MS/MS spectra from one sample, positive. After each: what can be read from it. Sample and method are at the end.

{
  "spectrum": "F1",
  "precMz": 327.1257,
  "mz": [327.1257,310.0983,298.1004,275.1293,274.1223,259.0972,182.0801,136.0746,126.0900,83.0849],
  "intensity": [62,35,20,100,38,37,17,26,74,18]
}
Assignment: Ion C19H20ClN2O+, likely [M+H]+ of C19H19ClN2O; structure open. Class: Benzazepines. Estimated probability 0.89. Retention time: 155 s.
Ranked candidates for C19H19ClN2O [M+H]+: 3-hydroxydesloratadine, Oc1cnc2c(c1)CCc1cc(Cl)ccc1C2=C1CCNCC1 30%; Oc1cc2c(cc1Cl)CCc1cccnc1C2=C1CCNCC1 (in silico) 6%; Oc1cc(Cl)cc2c1C(=C1CCNCC1)c1ncccc1CC2 (in silico) 3%; something else 61%
Fragment ions: 83.0849: C6H11+; 126.0900: C7H12NO+; 136.0746: C8H10NO+; 259.0972: C15H16ClN2+ (loss of C4H4O); 274.1223: C16H19ClN2+•; 310.0983: C19H17ClNO+ (loss of NH3); 327.1257: C19H20ClN2O+ (precursor)

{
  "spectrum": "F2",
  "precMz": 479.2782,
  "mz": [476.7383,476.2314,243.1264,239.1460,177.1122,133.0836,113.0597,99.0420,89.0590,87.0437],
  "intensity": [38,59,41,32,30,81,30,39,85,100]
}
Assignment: Small ions: 113.0597 C6H9O2+, 89.0590 C4H9O2+, 87.0437 C4H7O2+. Often a marker: 89.0590 (polyethylene glycol unit); isomers are possible. Formula: undetermined. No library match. Retention time: 159 s.

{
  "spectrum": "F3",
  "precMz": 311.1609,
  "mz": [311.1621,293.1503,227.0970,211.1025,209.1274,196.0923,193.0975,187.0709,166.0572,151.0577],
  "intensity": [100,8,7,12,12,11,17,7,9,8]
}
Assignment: Formula: undetermined. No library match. Retention time: 138 s.

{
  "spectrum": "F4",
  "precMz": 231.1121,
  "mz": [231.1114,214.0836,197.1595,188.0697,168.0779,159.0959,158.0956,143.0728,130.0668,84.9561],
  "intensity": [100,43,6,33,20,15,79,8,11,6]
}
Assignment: [M+H]+ of C13H14N2O2, probably Tetrahydroharman-3-carboxylic acid, CC1NC(C(=O)O)Cc2c1[nH]c1ccccc21. Class: Harmala alkaloids. This scan alone may not settle the call. Estimated probability 0.80. Retention time: 110 s.
Ranked candidates for C13H14N2O2 [M+H]+: Tetrahydroharman-3-carboxylic acid, CC1NC(C(=O)O)Cc2c1[nH]c1ccccc21 80%; something else 20%
Fragment ions: 143.0728: C10H9N+•; 158.0956: C11H12N+ (loss of C2H3NO2); 188.0697: C11H10NO2+ (loss of C2H5N); 214.0836: C13H12NO2+ (loss of NH3); 231.1114: C13H15N2O2+ (precursor)

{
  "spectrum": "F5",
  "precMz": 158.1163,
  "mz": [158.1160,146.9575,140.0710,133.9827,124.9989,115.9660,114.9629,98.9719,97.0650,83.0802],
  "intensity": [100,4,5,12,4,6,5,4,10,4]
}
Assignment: The ion is C8H16NO2+. This scan alone may not settle the call. Retention time: 127 s.

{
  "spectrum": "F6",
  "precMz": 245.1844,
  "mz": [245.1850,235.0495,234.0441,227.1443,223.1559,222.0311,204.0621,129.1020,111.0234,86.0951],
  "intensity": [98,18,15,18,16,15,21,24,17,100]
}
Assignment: The ion is C12H25N2O3+. This scan alone may not settle the call. Retention time: 141 s.

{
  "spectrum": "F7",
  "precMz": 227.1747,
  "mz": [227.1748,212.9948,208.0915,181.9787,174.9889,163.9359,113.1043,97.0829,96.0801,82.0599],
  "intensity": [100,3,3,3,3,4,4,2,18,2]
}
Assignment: Ion formula probably C12H23N2O2+. Retention time: 122 s.

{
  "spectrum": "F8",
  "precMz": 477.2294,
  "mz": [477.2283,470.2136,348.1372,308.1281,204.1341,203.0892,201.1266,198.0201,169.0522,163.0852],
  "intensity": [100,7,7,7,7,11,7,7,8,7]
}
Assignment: Ion formula probably C20H38NaO11+. This ion alone may not settle the call. Retention time: 147 s.

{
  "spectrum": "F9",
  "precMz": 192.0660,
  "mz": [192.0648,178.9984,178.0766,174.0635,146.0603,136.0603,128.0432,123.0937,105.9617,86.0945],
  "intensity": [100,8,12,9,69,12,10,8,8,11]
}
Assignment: Ion C10H10NO3+, likely [M+H]+ of C10H9NO3; structure open. Retention time: 137 s.

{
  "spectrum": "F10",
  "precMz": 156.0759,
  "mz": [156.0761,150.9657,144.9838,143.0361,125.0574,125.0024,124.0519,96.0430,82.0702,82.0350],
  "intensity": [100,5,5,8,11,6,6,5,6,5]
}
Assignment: Ion formula probably C6H10N3O2+. This scan alone may not settle the call. Retention time: 41 s.

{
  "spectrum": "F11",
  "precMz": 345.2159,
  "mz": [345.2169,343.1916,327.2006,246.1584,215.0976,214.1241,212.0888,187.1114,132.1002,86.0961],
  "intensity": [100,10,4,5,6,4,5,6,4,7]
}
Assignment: Small ions: 86.0961 C5H12N+. Often a marker: 86.0961 (leucine or isoleucine immonium); isomers are possible. Formula: undetermined. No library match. Retention time: 137 s.

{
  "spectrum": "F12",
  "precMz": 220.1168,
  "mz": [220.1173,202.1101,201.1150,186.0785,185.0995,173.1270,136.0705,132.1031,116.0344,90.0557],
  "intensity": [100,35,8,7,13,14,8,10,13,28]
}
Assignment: Ion formula probably C9H18NO5+. Retention time: 34 s.

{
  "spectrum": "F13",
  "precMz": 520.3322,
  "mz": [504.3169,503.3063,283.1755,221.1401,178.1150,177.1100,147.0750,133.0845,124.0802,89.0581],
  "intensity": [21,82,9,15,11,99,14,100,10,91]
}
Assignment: [M+NH4]+ of C22H46O12, probably undecaethylene glycol, OCCOCCOCCOCCOCCOCCOCCOCCOCCOCCOCCO. This scan alone may not settle the call. Estimated probability 0.78. Retention time: 152 s.
Ranked candidates for C22H46O12 [M+NH4]+: undecaethylene glycol, OCCOCCOCCOCCOCCOCCOCCOCCOCCOCCOCCO 78%; CCOC(O)COCCOCCOCCOCCOCCOCCOCCOCCOCCO 3%; something else 19%
Fragment ions: 89.0581: C4H9O2+ from *CCOCCO; 133.0845: C6H13O3+ from *CCOCCOCCO; 177.1100: C8H17O4+ from *CCOCCOCCOCCO; 221.1401: C13H19NO2+•

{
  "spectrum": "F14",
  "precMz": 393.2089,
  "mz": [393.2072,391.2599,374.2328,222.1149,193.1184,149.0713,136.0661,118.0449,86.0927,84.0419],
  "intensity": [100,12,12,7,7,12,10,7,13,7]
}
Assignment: The ion is C16H34NaO9+. This ion alone may not settle the call. Retention time: 144 s.

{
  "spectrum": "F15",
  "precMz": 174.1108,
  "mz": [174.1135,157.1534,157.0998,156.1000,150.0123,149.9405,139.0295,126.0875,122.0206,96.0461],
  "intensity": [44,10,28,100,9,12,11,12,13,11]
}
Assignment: Losses from the precursor: H2O to 156.1000. Formula: undetermined. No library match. Retention time: 70 s.

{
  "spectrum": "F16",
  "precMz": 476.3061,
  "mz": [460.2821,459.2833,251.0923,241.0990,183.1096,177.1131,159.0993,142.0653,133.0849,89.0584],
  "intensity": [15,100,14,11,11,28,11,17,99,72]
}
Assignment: Ion formula probably C20H46NO11+. Retention time: 150 s.

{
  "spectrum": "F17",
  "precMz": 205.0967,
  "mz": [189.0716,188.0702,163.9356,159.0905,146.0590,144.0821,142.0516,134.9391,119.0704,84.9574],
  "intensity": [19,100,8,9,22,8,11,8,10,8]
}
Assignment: [M+H]+ of C11H12N2O2, probably Tryptophan, NC(Cc1c[nH]c2ccccc12)C(=O)O. This scan alone may not settle the call. Estimated probability 0.79. Retention time: 55 s.
Ranked candidates for C11H12N2O2 [M+H]+: Tryptophan, NC(Cc1c[nH]c2ccccc12)C(=O)O 79%; something else 21%
Fragment ions: 142.0516: C9H6N2+•; 146.0590: C9H8NO+ (loss of C2H5NO); 159.0905: C10H11N2+ tryptophan immonium; 188.0702: C11H10NO2+ (loss of NH3)

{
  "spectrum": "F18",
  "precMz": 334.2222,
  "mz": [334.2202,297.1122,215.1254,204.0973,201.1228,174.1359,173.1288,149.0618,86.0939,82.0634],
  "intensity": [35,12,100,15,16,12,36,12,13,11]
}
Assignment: Formula: undetermined. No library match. Retention time: 148 s.

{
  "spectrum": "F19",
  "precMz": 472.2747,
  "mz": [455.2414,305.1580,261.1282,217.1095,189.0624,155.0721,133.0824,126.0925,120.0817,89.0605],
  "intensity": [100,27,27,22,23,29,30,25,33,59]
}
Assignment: The ion is C20H42NO11+. This scan alone may not settle the call. Retention time: 146 s.

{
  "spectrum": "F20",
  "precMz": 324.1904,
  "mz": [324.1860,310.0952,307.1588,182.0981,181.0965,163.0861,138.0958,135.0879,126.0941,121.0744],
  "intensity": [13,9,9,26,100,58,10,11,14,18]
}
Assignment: Ion C16H26N3O4+, likely [M+H]+ of C16H25N3O4; structure open. This scan alone may not settle the call. Estimated probability 0.70. Retention time: 142 s.
Fragment ions: 121.0744: C7H9N2+; 163.0861: C9H11N2O+; 181.0965: C9H13N2O2+; 324.1860: C16H26N3O4+ (precursor)

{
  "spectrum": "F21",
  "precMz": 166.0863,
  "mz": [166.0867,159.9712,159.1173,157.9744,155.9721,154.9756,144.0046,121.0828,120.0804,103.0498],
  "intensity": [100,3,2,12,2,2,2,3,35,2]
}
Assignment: Losses from the precursor: CH2O2 to 120.0804. Small ions: 120.0804 C8H10N+. Often a marker: 120.0804 (phenylalanine immonium); isomers are possible. Formula: undetermined. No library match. Retention time: 32 s.

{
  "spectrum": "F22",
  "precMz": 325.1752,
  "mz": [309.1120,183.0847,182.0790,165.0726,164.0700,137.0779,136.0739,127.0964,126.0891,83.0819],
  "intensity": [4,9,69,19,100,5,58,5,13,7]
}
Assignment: Ion C16H25N2O5+, likely [M+H]+ of C16H24N2O5; structure open. This scan alone may not settle the call. Estimated probability 0.73. Retention time: 152 s.
Fragment ions: 136.0739: C8H10NO+; 164.0700: C9H10NO2+; 182.0790: C9H12NO3+

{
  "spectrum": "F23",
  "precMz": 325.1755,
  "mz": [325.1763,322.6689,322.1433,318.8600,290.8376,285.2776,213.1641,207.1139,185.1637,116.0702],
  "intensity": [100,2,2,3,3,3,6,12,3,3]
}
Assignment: Small ions: 116.0702 C5H10NO2+. Formula: undetermined. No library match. Retention time: 125 s.

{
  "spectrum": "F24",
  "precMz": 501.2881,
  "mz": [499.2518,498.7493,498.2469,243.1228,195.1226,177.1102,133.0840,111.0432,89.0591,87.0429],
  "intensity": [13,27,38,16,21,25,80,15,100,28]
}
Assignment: Ion formula probably C22H45O12+. This scan alone may not settle the call. Estimated probability 0.77. Retention time: 159 s.
Fragment ions: 87.0429: C4H7O2+; 89.0591: C4H9O2+; 111.0432: C6H7O2+; 133.0840: C6H13O3+; 177.1102: C8H17O4+; 195.1226: C8H19O5+

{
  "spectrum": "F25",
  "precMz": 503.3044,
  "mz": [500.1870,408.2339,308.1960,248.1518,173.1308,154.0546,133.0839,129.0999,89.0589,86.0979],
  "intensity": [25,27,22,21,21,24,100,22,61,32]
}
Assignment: Small ions: 173.1308 C13H17+, 89.0589 C4H9O2+. Often a marker: 89.0589 (polyethylene glycol unit); isomers are possible. Formula: undetermined. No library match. Retention time: 153 s.

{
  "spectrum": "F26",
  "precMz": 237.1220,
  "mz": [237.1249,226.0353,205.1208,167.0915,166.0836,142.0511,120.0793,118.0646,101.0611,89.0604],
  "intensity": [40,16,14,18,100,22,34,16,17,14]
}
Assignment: The ion is C12H17N2O3+. This scan alone may not settle the call. Retention time: 57 s.

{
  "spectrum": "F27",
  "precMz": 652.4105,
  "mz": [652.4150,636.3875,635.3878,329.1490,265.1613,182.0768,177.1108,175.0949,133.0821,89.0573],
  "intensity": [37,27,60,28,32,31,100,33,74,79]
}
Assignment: [M+NH4]+ of C28H58O15, probably HO-PEG14-OH, OCCOCCOCCOCCOCCOCCOCCOCCOCCOCCOCCOCCOCCOCCO. Retention time: 157 s.

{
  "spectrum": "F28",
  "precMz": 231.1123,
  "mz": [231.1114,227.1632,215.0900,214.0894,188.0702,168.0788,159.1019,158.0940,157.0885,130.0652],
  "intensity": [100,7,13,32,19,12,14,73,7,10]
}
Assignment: The ion is C13H15N2O2+. This scan alone may not settle the call. Retention time: 136 s.

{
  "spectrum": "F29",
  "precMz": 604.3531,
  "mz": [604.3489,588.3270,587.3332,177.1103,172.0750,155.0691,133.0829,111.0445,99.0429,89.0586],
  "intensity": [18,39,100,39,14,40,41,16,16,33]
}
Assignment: The ion is C26H54NO14+. This scan alone may not settle the call. Retention time: 153 s.

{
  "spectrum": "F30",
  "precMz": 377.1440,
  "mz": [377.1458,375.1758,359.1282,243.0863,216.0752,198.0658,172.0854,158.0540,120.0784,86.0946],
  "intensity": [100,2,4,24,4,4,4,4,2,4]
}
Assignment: [M+H]+ of C17H20N4O6, probably Riboflavin, Cc1cc2nc3c(=O)[nH]c(=O)nc-3n(CC(O)C(O)C(O)CO)c2cc1C. Estimated probability 0.79. Retention time: 144 s.
Ranked candidates for C17H20N4O6 [M+H]+: Riboflavin, Cc1cc2nc3c(=O)[nH]c(=O)nc-3n(CC(O)C(O)C(O)CO)c2cc1C 79%; Cc1cc2nc(-c3nnco3)c(=O)n(CC(O)C(O)C(O)CO)c2cc1C 6%; Cc1cc2nc3[nH]c(=O)n(CC(O)C(O)C(O)CO)c(=O)c3nc2cc1C 3%; something else 12%
Fragment ions: 158.0540: C5H8N3O3+; 172.0854: C10H10N3+; 198.0658: C11H8N3O+; 216.0752: C11H10N3O2+; 377.1458: C17H21N4O6+ (precursor)

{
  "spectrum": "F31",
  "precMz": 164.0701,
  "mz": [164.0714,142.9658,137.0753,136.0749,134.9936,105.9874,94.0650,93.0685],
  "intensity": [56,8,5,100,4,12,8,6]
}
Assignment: Losses from the precursor: CO to 136.0749. Candidate ion formulas, none certain: C9H10NO2+ (score 0.82, explains 59%). If right, neutral C9H9NO2, [M+H]+. Under C9H10NO2+: fragment formulas: 136.0749 C8H10NO+, 94.0650 C6H8N+, 93.0685 C7H9+. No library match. Retention time: 133 s.

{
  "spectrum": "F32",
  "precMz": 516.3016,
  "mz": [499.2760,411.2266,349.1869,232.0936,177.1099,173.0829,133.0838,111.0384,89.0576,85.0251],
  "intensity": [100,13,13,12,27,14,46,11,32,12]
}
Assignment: Ion formula probably C22H46NO12+. This scan alone may not settle the call. Retention time: 149 s.

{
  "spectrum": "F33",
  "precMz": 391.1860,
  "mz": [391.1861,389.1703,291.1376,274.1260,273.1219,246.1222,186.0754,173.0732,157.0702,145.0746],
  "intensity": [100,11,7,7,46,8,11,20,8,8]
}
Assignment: Small ions: 145.0746 C9H9N2+. Formula: undetermined. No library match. Retention time: 147 s.

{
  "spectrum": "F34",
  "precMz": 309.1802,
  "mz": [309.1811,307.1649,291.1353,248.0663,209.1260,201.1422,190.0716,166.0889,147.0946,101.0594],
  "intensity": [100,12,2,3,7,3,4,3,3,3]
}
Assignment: Ion formula probably C16H25N2O4+. Retention time: 140 s.

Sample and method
Sample origin: Homo sapiens
MS platform: maXis
Material: feces
Clinical group: healthy
Extract: methanol-water (1:1)
Method: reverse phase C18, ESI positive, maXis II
Title: twin study
Accession: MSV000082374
